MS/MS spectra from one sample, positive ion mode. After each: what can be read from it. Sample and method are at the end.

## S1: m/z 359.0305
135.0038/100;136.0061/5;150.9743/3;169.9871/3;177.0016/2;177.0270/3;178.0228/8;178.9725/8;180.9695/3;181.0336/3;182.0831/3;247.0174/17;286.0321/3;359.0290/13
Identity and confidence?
Tentative formulas, best first: C9H16N2O9PS+, score 0.21. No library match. RT = 0.3 min

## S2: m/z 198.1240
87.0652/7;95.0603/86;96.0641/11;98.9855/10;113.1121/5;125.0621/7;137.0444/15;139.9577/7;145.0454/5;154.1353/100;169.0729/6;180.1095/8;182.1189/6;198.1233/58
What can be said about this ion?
Mass differences fit CO2 to 154.1353. Fragments with one fitting formula: 95.0603 C5H7N2+. Tentative formulas, best first: C9H16N3O2+, score 0.45. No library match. RT = 0.6 min

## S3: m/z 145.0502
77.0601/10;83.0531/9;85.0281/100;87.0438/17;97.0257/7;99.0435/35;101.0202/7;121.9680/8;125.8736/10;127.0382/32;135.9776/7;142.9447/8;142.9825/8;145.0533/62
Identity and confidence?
Fragments with one fitting formula: 87.0438 C4H7O2+, 85.0281 C4H5O2+. Formula: undetermined. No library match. RT = 0.7 min

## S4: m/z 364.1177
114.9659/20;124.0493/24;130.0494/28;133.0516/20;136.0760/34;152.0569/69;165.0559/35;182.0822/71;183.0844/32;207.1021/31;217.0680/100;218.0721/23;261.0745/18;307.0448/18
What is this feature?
Tentative formulas, best first: C13H22N3O7S+, score 0.10. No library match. RT = 0.7 min

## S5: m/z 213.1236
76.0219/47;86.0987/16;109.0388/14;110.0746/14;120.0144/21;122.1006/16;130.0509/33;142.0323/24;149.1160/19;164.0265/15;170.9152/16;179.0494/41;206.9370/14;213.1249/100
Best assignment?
Fragments with one fitting formula: 130.0509 C5H8NO3+. Formula: undetermined. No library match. RT = 1.0 min

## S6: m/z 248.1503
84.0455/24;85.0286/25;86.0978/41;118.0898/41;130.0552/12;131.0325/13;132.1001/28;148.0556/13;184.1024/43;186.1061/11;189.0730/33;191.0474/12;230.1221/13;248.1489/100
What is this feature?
Mass differences fit C6H10O5 to 86.0978. Fragments with one fitting formula: 86.0978 C5H12N+, 85.0286 C4H5O2+, 84.0455 C4H6NO+. Often a marker: 86.0978 (leucine or isoleucine immonium), 84.0455 (glutamate or glutamine fragment); isomers are possible. Formula: undetermined. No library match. RT = 1.2 min

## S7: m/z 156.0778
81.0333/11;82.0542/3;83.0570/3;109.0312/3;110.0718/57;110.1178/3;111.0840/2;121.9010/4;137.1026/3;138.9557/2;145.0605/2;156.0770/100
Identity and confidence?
Mass differences fit CH2O2 to 110.0718. Fragments with one fitting formula: 110.0718 C5H8N3+. Often a marker: 110.0718 (histidine immonium); isomers are possible. Formula: undetermined. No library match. RT = 2.0 min

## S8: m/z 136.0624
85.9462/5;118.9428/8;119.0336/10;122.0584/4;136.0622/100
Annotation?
Tentative composition C5H6N5+. RT = 2.0 min

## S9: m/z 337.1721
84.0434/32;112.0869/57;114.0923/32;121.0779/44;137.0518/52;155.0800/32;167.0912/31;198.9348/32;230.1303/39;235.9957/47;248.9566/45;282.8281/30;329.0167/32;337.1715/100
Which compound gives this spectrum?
Fragments with one fitting formula: 114.0923 C6H12NO+, 112.0869 C5H10N3+. Formula: undetermined. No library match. RT = 2.3 min

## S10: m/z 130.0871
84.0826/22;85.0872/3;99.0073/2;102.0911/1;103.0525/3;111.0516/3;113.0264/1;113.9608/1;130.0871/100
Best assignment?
Composition C6H12NO2+; not identified further. May be an in-source fragment. RT = 2.5 min

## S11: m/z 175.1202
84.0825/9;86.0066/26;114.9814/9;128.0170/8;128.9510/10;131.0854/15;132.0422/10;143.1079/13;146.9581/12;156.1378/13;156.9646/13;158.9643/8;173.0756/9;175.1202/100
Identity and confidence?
Fragments with one fitting formula: 143.1079 C8H15O2+. Formula: undetermined. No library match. RT = 2.8 min

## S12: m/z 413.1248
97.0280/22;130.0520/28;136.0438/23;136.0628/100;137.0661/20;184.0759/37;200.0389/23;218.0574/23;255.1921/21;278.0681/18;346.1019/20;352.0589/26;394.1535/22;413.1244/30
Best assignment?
Formula: undetermined. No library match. RT = 3.0 min

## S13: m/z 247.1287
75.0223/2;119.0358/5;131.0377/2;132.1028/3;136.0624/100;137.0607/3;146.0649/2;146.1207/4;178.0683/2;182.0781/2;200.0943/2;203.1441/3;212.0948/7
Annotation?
Composition C10H19N2O5+; not identified further. A better scan would help confirm this. RT = 3.0 min

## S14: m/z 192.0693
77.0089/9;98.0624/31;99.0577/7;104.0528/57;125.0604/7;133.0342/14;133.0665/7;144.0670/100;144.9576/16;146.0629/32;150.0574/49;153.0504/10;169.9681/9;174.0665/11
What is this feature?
Tentative composition C7H14NO3S+. The call may need more than this one scan. RT = 3.1 min

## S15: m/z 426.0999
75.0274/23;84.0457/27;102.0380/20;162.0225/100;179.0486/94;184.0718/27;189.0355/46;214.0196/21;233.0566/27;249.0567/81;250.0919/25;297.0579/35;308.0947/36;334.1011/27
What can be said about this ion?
Mass differences fit C5H7NO3 to 297.0579. Fragments with one fitting formula: 84.0457 C4H6NO+. Often a marker: 84.0457 (glutamate or glutamine fragment); isomers are possible. Formula: undetermined. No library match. RT = 3.1 min

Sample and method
Source: Mus musculus
MS platform: maXis 4G
Preparation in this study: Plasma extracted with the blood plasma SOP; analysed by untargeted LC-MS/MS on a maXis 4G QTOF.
This injection: group: germ-free mouse
Dataset: Nobel twin study blood plasma
